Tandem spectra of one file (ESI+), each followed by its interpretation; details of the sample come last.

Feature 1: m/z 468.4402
strong (>30%): 311.2950 [C20H39O2+] 368.3530 [C23H46NO2+] 468.4434 [C29H58NO3+ (precursor)]
medium (5-30%): 102.0935 312.2990 328.3223 [C20H42NO2+] 369.3552
Interpretation: Tentatively CCCCCCCCCCCCCCCCCC(=O)OCCN1C(C)(C)CC(O)CC1(C)C or a related isomer (C29H57NO3, [M+H]+). Likely class: Fatty Acyls. Estimated probability 0.63. RT = 435 s.
Candidates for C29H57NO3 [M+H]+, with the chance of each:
  CCCCCCCCCCCCCCCCCC(=O)OCCN1C(C)(C)CC(O)CC1(C)C, p=63%
  something else, p=37%

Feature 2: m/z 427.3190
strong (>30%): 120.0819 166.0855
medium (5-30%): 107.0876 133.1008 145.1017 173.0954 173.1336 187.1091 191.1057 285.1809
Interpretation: By mass alone: 173.1336 C13H17+, 145.1017 C11H13+, 133.1008 C10H13+. No confident formula. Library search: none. RT = 442 s

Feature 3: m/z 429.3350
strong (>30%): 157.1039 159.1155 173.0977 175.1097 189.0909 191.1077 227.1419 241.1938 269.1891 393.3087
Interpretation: Likely formula C28H44O3 ([M+H]+, ion C28H45O3+). RT = 447 s

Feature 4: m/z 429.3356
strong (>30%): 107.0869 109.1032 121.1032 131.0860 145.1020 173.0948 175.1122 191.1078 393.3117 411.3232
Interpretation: Tentative composition C28H45O3+. This ion alone may not settle the call. RT = 488 s

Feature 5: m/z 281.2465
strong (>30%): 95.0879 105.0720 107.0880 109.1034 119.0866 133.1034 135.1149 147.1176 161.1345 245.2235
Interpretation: The ion is C18H33O2+. This scan alone may not settle the call. Some main peaks are unassigned, so the spectrum may be mixed. RT = 446 s

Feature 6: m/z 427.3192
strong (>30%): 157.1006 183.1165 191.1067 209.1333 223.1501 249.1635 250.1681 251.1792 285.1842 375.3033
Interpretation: Tentative composition C28H43O3+. RT = 478 s

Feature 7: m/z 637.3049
strong (>30%): 337.0232 [C11H15O8P2+] 393.0859 [C15H23O8P2+] 525.1802 [C25H35O8P2+] 581.2438 [C29H43O8P2+ loss of C4H8] 582.2471
medium (5-30%): 147.1165 [C11H15+] 239.0478 [C11H12O4P+] 469.1172 [C21H27O8P2+] 526.1861 637.3082 [C33H51O8P2+ (precursor)]
Interpretation: Tentative composition C33H51O8P2+. Estimated probability 0.58. RT = 453 s.
Candidates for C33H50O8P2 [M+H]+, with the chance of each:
  CC(C)(C)c1ccc(OP2(=O)OCC3(CO2)COP(=O)(Oc2ccc(C(C)(C)C)cc2C(C)(C)C)OC3)c(C(C)(C)C)c1, p=47%
  something else, p=53%

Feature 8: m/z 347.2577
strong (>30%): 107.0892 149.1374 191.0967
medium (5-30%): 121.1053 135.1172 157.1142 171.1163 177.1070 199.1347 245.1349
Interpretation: Tentative composition C22H35O3+. Some main peaks are unassigned, so the spectrum may be mixed. RT = 467 s

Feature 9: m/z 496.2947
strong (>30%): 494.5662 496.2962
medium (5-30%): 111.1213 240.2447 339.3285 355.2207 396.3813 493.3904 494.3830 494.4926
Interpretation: Tentative composition C28H44NNaO3P+. This ion alone may not settle the call. RT = 471 s

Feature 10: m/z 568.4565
strong (>30%): 311.2942 [C20H39O2+] 368.3511 [C23H46NO2+]
medium (5-30%): 102.0922 [C5H12NO+] 123.1182 312.2984 369.3546 394.3661 [C25H48NO2+] 568.4588 [C33H62NO6+ (precursor)]
weak (<5%): 370.3571
Interpretation: Likely formula C33H61NO6 ([M+H]+, ion C33H62NO6+). Estimated probability 0.85. RT = 439 s.
Candidates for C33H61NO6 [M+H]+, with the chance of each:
  CCCCCCCCCCCCCCCCCC(=O)OCCN1C(C)(C)CC(OC(=O)CCC(=O)O)CC1(C)C (in silico), p=21%
  something else, p=79%

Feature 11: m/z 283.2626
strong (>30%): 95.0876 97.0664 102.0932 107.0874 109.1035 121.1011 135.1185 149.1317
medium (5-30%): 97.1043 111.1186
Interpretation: Tentative composition C18H35O2+. This scan alone may not settle the call. Some main peaks are unassigned, so the spectrum may be mixed. RT = 468 s

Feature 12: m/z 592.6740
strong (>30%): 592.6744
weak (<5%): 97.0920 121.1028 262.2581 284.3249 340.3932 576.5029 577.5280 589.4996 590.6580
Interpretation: Tentative composition C41H86N+. RT = 497 s

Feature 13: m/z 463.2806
strong (>30%): 355.2231 [C21H32NaO3+] 463.2813 [C28H40NaO4+ (precursor)]
medium (5-30%): 356.2274
Interpretation: Likely formula C28H40O4 ([M+Na]+, ion C28H40NaO4+). Estimated probability 0.76. RT = 464 s.
Candidates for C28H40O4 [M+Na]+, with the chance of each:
  Jiangxienone, CC(C)C(C)C=CC(C)C1CCC2C(=CC(=O)OC3(C)CCC=CC3=O)C(=O)CCC21C, p=48%
  something else, p=52%

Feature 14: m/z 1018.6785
strong (>30%): 1018.6778 [C53H92N7O12+ (precursor)]
medium (5-30%): 744.4858
weak (<5%): 327.0853 341.1419 359.2168 441.2599 547.3671 659.2839 678.3616 [C34H52N3O11+] 745.5118
Interpretation: [M+H-H2O]+ of C53H93N7O13; probably Surfactin C, CC(C)CCCCCCCCCC1CC(O)=NC(CCC(=O)O)C(O)=NC(CC(C)C)C(O)=NC(CC(C)C)C(O)=NC(C(C)C)C(O)=NC(CC(=O)O)C(O)=NC(CC(C)C)C(O)=NC(CC(C)C)C(=O)O1 or a near isomer. Estimated probability 0.90. RT = 452 s.
Candidates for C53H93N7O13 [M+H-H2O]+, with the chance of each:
  Surfactin C, CC(C)CCCCCCCCCC1CC(O)=NC(CCC(=O)O)C(O)=NC(CC(C)C)C(O)=NC(CC(C)C)C(O)=NC(C(C)C)C(O)=NC(CC(=O)O)C(O)=NC(CC(C)C)C(O)=NC(CC(C)C)C(=O)O1, p=34%
  something else, p=66%

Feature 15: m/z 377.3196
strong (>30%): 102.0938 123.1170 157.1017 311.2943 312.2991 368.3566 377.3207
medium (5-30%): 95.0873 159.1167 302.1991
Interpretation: Tentative composition C28H41+. This scan alone may not settle the call. Some main peaks are unassigned, so the spectrum may be mixed. RT = 418 s

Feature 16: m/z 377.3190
strong (>30%): 157.1021 [C12H13+] 159.1174 [C12H15+] 377.3208 [C28H41+ (precursor)]
medium (5-30%): 142.0774 [C11H10+•] 149.1348 158.1073 171.1182 197.1332 [C15H17+] 211.1483 [C16H19+] 251.1788 [C19H23+]
Interpretation: Tentative composition C28H41+. Estimated probability 0.75. RT = 482 s

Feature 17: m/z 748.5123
strong (>30%): 573.4864 [C37H65O4+] 574.4893
medium (5-30%): 220.1705 [C14H22NO+] 239.2357 261.2216 [C18H29O+] 313.2723 [C19H37O3+] 317.2470 [C21H33O2+] 318.1488 [C21H20NO2+] 507.4064 [C31H55O5+] 589.4804 [C37H65O5+]
Interpretation: Likely formula C39H74NO10P ([M+H]+, ion C39H75NO10P+). Estimated probability 0.79. RT = 489 s

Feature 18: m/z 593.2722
strong (>30%): 533.2527 [C30H38NaO7+ loss of C2H4O2] 593.2766 [C32H42NaO9+ (precursor)]
medium (5-30%): 433.3083 505.2210 534.2598 590.6498
weak (<5%): 185.1315 231.2081 432.2290 460.2327
Interpretation: Tentative composition C32H42NaO9+. Estimated probability 0.84. RT = 456 s

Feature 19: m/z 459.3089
strong (>30%): 149.1336 [C11H17+] 191.1079 [C12H15O2+] 219.2124 315.2325 [C21H31O2+]
medium (5-30%): 135.1158 147.1165 [C11H15+] 163.1487 [C12H19+] 173.0974 199.1487 [C15H19+] 316.2355
Interpretation: Likely formula C28H42O5 ([M+H]+, ion C28H43O5+). Estimated probability 0.83. RT = 438 s.
Candidates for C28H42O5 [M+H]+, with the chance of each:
  Chaxine B, CC(C)C(C)C=CC(C)C1CCC2C(=CC(=O)OC3(C)CCC(O)CC3=O)C(=O)CCC21C, p=19%
  something else, p=81%

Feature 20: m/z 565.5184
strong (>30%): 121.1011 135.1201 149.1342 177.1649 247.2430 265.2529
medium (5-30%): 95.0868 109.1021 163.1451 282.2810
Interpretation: The ion is C36H69O4+. RT = 469 s

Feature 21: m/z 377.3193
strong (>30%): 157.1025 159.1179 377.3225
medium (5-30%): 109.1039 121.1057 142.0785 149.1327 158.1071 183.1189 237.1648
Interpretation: The ion is C28H41+. This scan alone may not settle the call. RT = 451 s

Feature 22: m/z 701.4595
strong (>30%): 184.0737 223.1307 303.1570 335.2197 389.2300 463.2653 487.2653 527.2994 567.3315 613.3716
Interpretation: Ranked ion formulas (unconfirmed): C43H59F2N4O2+, score 0.19. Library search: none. RT = 468 s

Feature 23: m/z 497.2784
strong (>30%): 441.2156 [C24H35NaO4P+ loss of C4H8] 497.2776 [C28H43NaO4P+ (precursor)]
medium (5-30%): 385.1445 395.2188 442.2226 [C24H36NaO4P+•]
weak (<5%): 151.1101 [C8H16NaO+] 184.0725 235.0523 463.2870 494.5543
Interpretation: Likely formula C28H43O4P ([M+Na]+, ion C28H43NaO4P+). Likely class: Organic phosphoric acids and derivatives. This ion alone may not settle the call. Estimated probability 0.84. RT = 424 s

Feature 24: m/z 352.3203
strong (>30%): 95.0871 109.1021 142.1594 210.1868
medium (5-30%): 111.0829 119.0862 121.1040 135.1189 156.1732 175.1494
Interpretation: Tentative composition C22H42NO2+. This scan alone may not settle the call. RT = 419 s

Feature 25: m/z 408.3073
strong (>30%): 250.1778 [C13H25NNaO2+]
medium (5-30%): 108.0432 150.0890 [C7H13NNaO+] 164.1036 173.0982 178.1218 185.1332 [C14H17+] 197.1331 [C15H17+] 206.1506 [C11H21NNaO+] 251.1766
Interpretation: Tentative composition C22H43NNaO4+. This scan alone may not settle the call. Estimated probability 0.82. RT = 463 s

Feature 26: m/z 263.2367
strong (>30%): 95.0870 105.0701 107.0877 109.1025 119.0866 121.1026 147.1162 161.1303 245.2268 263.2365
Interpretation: The ion is C18H31O+. This scan alone may not settle the call. RT = 444 s

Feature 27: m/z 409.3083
strong (>30%): 133.1017 [C10H13+] 173.0968 [C12H13O+] 191.1078 [C12H15O2+] 267.1716
medium (5-30%): 107.0861 [C8H11+] 145.1033 183.1163 [C14H15+] 223.1481 [C17H19+] 391.3008 [C28H39O+ loss of H2O] 409.3075 [C28H41O2+ (precursor)]
Interpretation: Tentative composition C28H41O2+. Estimated probability 0.82. RT = 478 s

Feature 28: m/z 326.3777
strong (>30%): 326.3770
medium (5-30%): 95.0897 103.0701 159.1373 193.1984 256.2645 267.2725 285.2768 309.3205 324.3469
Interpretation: Tentative composition C22H48N+. RT = 492 s

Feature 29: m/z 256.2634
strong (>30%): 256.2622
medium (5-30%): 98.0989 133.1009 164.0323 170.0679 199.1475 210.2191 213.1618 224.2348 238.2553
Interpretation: The ion is C16H34NO+. This scan alone may not settle the call. RT = 479 s

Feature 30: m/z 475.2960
strong (>30%): 251.0466 [C12H12O4P+] 307.1083 [C16H20O4P+] 363.1699
medium (5-30%): 252.0502 308.1122 364.1750
Interpretation: Likely formula C28H43O4P ([M+H]+, ion C28H44O4P+). Estimated probability 0.90. RT = 421 s.
Candidates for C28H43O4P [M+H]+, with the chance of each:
  bis(2,4-ditert-butylphenyl) hydrogen phosphate, CC(C)(C)c1ccc(OP(=O)(O)Oc2ccc(C(C)(C)C)cc2C(C)(C)C)c(C(C)(C)C)c1, p=30%
  bis(2,6-ditert-butylphenyl) hydrogen phosphate, CC(C)(C)c1cccc(C(C)(C)C)c1OP(=O)(O)Oc1c(C(C)(C)C)cccc1C(C)(C)C, p=7%
  CC(C)(C)CC(C)(C)c1ccc(OP(=O)(O)Oc2ccc(C(C)(C)CC(C)(C)C)cc2)cc1, p=4%
  bis(3,5-ditert-butylphenyl) hydrogen phosphate, CC(C)(C)c1cc(OP(=O)(O)Oc2cc(C(C)(C)C)cc(C(C)(C)C)c2)cc(C(C)(C)C)c1, p=3%
  something else, p=56%

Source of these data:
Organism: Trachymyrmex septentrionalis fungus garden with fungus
MS platform: maXis
Method: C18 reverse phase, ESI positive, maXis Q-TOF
Strain: JKS1884
Material: fungus garden
Extract: dichloromethane-methanol 2:1
Data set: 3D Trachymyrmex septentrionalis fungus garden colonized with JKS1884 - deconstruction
